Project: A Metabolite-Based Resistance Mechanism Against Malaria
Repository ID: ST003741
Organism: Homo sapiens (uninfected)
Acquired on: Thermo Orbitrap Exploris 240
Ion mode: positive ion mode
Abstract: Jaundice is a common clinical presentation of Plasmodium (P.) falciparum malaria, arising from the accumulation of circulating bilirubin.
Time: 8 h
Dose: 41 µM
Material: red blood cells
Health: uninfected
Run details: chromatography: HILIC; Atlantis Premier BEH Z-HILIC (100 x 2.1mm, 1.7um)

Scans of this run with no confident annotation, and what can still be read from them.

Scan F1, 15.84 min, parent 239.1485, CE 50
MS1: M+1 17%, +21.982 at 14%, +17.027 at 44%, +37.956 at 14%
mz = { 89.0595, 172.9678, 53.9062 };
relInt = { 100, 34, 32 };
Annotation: [M+H]+ of C10H22O6; best candidate, uncertain: pentaethylene glycol, OCCOCCOCCOCCOCCO.
Possible structures for C10H22O6 [M+H]+ (probability): pentaethylene glycol, OCCOCCOCCOCCOCCO: 52%; not listed: 48%
Peaks: 89.0595 C4H9O2+ (loss of C6H14O4)

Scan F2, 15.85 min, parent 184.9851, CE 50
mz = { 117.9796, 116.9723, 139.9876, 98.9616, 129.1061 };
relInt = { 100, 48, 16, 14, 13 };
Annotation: Reads as inorganic or metal-containing ion.

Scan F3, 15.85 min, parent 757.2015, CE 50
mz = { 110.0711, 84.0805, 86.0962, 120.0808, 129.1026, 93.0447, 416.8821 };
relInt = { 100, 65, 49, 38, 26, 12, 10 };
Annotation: Formula: undetermined. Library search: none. The spectrum may be mixed.

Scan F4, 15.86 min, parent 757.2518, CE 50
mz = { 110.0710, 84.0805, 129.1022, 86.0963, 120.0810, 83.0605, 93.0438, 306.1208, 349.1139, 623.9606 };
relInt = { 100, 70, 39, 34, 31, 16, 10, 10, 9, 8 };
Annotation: Formula: undetermined. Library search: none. The spectrum may be mixed.

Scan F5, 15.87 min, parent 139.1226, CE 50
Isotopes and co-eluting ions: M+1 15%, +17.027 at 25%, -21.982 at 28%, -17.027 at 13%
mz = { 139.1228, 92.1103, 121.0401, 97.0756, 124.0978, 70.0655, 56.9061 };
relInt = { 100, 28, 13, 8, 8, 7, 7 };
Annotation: Best ion formula, uncertain: C8H15N2+.

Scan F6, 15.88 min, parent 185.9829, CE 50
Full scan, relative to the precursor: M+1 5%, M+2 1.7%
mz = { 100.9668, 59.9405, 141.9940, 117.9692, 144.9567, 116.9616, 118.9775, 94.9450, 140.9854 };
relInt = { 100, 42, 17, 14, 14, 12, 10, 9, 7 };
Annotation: Reads as inorganic or metal-containing ion.

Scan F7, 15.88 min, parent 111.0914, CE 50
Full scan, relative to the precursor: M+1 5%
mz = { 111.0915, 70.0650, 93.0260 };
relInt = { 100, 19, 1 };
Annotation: Composition C6H11N2+; not identified further. This scan alone may not settle the call.
Peaks: 70.0650 C4H8N+ (loss of C2H3N); 111.0915 C6H11N2+ precursor

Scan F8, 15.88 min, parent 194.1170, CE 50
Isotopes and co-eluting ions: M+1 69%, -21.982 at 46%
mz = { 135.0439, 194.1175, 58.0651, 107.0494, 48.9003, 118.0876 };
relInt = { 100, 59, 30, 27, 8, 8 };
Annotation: Neutral losses: C3H9N to 135.0439. Formula: undetermined. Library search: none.

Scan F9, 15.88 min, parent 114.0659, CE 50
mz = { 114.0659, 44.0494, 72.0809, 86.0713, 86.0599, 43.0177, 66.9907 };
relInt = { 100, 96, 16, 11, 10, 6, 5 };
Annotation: [M+H]+ of C4H7N3O, probably Creatinine, CN1CC(=O)NC1=N.
Possible structures for C4H7N3O [M+H]+ (probability): Creatinine, CN1CC(=O)NC1=N: 87%; not listed: 13%
Peaks: 43.0177 C2H3O+ (loss of C2H5N3); 44.0494 C2H6N+ (loss of C2H2N2O); 86.0713 C3H8N3+ (loss of CO); 114.0659 C4H8N3O+ precursor

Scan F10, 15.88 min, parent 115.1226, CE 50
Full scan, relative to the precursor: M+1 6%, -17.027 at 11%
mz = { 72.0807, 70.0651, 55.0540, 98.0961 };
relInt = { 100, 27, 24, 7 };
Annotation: Ion C6H15N2+, likely [M+H]+ of C6H14N2; structure open.
Possible structures for C6H14N2 [M+H]+ (probability): 2,4,5-trimethylimidazolidine, CC1NC(C)C(C)N1: 5%; 2-methyl-1,3-diazepane, CC1NCCCCN1: 4%; N'-ethenylbutane-1,4-diamine, C=CNCCCCN: 4%; 2-(aziridin-1-yl)-2-methylpropan-1-amine, CC(C)(CN)N1CC1: 3%; not listed: 84%
Peaks: 55.0540 C4H7+ (loss of C2H8N2); 70.0651 C4H8N+ (loss of C2H7N); 72.0807 C4H10N+ (loss of C2H5N); 98.0961 C6H12N+ (loss of NH3)

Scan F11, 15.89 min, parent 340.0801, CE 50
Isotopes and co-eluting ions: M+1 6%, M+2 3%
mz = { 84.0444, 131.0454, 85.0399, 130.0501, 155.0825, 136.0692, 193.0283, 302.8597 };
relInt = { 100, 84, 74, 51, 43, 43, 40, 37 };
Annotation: [M+H]+ of C10H17N3O8S; probably NC(CCC(=O)NC(CS(=O)O)C(=O)NCC(=O)O)C(=O)O or a near isomer.
Possible structures for C10H17N3O8S [M+H]+ (probability): NC(CCC(=O)NC(CS(=O)O)C(=O)NCC(=O)O)C(=O)O: 71%; not listed: 29%
Peaks: 84.0444 C4H6NO+; 85.0399 C3H5N2O+; 130.0501 C5H8NO3+; 131.0454 C4H7N2O3+; 193.0283 C5H9N2O4S+ (loss of C5H9NO4)

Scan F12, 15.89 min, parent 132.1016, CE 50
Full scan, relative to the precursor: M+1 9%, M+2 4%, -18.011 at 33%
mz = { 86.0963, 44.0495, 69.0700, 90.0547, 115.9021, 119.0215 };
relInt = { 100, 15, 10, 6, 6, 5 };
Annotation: [M+H]+ of C6H13NO2; probably Leucine, CC(C)CC(N)C(=O)O or a near isomer.
Possible structures for C6H13NO2 [M+H]+ (probability): Leucine, CC(C)CC(N)C(=O)O: 81%; not listed: 19%
Peaks: 44.0495 C2H6N+ (loss of C4H8O2); 69.0700 C5H9+ (loss of CH5NO2); 86.0963 C5H12N+ (loss of CH2O2); 90.0547 C3H8NO2+ (loss of C3H6)

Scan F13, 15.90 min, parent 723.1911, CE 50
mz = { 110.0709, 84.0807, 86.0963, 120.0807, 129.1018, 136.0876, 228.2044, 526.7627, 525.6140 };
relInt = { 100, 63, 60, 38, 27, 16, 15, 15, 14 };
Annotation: Formula: undetermined. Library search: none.

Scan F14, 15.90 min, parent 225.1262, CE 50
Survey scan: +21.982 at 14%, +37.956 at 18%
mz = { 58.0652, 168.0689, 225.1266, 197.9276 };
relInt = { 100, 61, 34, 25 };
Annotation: Ion C8H21N2O3S+, likely [M+H]+ of C8H20N2O3S; structure open.
Peaks: 58.0652 C3H8N+ (loss of C5H13NO3S); 168.0689 C5H14NO3S+ (loss of C3H7N); 225.1266 C8H21N2O3S+ precursor

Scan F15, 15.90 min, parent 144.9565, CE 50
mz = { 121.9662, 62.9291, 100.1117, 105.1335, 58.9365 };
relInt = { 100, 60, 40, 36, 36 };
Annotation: Reads as inorganic or metal-containing ion.

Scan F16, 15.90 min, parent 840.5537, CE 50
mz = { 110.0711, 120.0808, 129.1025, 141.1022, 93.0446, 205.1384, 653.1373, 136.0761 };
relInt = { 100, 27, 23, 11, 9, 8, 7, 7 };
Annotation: Formula: undetermined. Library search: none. The spectrum may be mixed.

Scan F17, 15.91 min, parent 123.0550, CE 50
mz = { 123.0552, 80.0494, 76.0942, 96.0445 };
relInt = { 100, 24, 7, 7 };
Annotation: [M+H]+ of C6H6N2O; best candidate, uncertain: Nicotinamide, NC(=O)c1cccnc1.
Possible structures for C6H6N2O [M+H]+ (probability): Nicotinamide, NC(=O)c1cccnc1: 53%; Isonicotinamide, NC(=O)c1ccncc1: 16%; not listed: 31%
Peaks: 80.0494 C5H6N+ (loss of HNCO); 96.0445 C5H6NO+ (loss of HCN); 123.0552 C6H7N2O+ precursor

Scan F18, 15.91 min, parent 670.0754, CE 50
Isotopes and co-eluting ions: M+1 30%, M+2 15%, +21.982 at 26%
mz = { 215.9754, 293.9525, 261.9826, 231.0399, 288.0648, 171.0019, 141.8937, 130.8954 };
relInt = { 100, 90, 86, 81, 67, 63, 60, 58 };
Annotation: Reads as inorganic or metal-containing ion.

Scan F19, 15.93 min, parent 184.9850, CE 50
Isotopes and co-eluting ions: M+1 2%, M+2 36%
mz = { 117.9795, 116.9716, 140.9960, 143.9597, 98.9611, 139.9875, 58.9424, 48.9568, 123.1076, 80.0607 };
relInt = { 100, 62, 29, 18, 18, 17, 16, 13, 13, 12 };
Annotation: Reads as inorganic or metal-containing ion.

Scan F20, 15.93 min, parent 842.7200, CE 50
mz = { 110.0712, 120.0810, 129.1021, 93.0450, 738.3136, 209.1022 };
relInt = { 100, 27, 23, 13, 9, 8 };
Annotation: Formula: undetermined. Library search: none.

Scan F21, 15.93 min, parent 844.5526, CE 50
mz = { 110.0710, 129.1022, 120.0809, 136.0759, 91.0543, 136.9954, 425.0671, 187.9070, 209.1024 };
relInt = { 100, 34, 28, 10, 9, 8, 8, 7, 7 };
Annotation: Formula: undetermined. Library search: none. The spectrum may be mixed.

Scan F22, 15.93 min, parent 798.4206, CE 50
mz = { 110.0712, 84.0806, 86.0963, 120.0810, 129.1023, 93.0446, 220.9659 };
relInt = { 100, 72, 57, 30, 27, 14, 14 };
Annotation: Formula: undetermined. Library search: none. The spectrum may be mixed.

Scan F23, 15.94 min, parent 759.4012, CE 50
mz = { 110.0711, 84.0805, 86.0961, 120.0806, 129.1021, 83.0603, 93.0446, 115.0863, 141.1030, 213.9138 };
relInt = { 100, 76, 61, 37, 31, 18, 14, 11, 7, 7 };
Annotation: Candidate ion formulas, none certain: C35H59N4O14+ 0.53. If right, neutral C35H58N4O14, [M+H]+. Assuming C35H59N4O14+: peaks explained: 141.1030 C7H13N2O+, 129.1021 C6H13N2O+, 120.0806 C8H10N+, 115.0863 C5H11N2O+, 110.0711 C5H8N3+, 93.0446 C5H5N2+, 86.0961 C5H12N+, 84.0805 C5H10N+, 83.0603 C4H7N2+. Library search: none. The spectrum may be mixed.

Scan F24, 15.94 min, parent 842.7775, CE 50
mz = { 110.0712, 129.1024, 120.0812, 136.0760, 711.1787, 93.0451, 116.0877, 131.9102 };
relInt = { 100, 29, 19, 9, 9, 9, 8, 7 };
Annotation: Formula: undetermined. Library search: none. The spectrum may be mixed.

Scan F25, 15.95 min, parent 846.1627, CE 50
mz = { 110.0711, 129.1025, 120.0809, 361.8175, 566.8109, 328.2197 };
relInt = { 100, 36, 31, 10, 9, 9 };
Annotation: Formula: undetermined. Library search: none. The spectrum may be mixed.

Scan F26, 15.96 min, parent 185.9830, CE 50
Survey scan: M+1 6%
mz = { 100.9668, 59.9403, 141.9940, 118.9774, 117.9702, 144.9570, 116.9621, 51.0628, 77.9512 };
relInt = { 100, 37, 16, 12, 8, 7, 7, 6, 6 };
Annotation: Reads as inorganic or metal-containing ion.

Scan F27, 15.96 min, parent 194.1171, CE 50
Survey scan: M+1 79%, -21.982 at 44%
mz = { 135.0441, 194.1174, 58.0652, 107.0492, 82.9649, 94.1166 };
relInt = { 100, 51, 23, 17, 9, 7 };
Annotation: Neutral losses: C3H9N to 135.0441. Formula: undetermined. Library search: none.

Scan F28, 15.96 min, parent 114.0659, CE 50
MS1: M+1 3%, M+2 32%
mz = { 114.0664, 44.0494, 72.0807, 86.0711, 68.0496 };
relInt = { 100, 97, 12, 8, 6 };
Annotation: [M+H]+ of C4H7N3O, probably Creatinine, CN1CC(=O)NC1=N.
Possible structures for C4H7N3O [M+H]+ (probability): Creatinine, CN1CC(=O)NC1=N: 86%; not listed: 14%
Peaks: 44.0494 C2H6N+ (loss of C2H2N2O); 86.0711 C3H8N3+ (loss of CO); 114.0664 C4H8N3O+ precursor

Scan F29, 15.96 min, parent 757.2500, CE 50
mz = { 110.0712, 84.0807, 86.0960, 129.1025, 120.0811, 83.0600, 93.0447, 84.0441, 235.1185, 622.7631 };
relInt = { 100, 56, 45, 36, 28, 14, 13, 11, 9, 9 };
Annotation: Formula: undetermined. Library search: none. The spectrum may be mixed.

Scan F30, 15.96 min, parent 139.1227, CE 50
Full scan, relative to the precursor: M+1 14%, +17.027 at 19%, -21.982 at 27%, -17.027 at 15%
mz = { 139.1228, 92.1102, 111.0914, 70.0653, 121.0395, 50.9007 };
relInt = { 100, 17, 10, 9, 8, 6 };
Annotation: Best ion formula, uncertain: C8H15N2+.

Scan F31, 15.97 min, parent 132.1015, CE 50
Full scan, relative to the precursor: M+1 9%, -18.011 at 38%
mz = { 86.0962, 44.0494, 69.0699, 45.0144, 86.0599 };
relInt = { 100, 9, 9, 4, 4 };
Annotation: [M+H]+ of C6H13NO2; probably Leucine, CC(C)CC(N)C(=O)O or a near isomer.
Possible structures for C6H13NO2 [M+H]+ (probability): Leucine, CC(C)CC(N)C(=O)O: 82%; not listed: 18%
Peaks: 44.0494 C2H6N+ (loss of C4H8O2); 69.0699 C5H9+ (loss of CH5NO2); 86.0962 C5H12N+ (loss of CH2O2)

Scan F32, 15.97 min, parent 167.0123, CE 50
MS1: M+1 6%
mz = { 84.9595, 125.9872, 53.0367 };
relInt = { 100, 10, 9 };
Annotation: Reads as inorganic or metal-containing ion. This scan alone may not settle the call.

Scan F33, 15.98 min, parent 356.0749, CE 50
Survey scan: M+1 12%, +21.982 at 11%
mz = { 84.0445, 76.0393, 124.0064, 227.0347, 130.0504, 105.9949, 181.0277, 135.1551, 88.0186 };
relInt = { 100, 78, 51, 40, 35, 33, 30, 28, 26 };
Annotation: [M+H]+ of C10H17N3O9S; probably Glutathionesulfonic acid, NC(CCC(=O)NC(CS(=O)(=O)O)C(=O)NCC(=O)O)C(=O)O or a near isomer.
Possible structures for C10H17N3O9S [M+H]+ (probability): Glutathionesulfonic acid, NC(CCC(=O)NC(CS(=O)(=O)O)C(=O)NCC(=O)O)C(=O)O: 74%; not listed: 26%
Peaks: 76.0393 C2H6NO2+; 84.0445 C4H6NO+; 105.9949 C2H4NO2S+; 124.0064 C2H6NO3S+; 130.0504 C5H8NO3+; 181.0277 C4H9N2O4S+ (loss of C6H9NO5); 227.0347 C8H9N3O3S+•

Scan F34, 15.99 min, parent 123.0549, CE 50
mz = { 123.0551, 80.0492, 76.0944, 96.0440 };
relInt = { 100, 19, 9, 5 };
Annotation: Ion C6H7N2O+, likely [M+H]+ of C6H6N2O; structure open.
Possible structures for C6H6N2O [M+H]+ (probability): Nicotinamide, NC(=O)c1cccnc1: 49%; Isonicotinamide, NC(=O)c1ccncc1: 13%; not listed: 38%
Peaks: 80.0492 C5H6N+ (loss of HNCO); 96.0440 C5H6NO+ (loss of HCN); 123.0551 C6H7N2O+ precursor
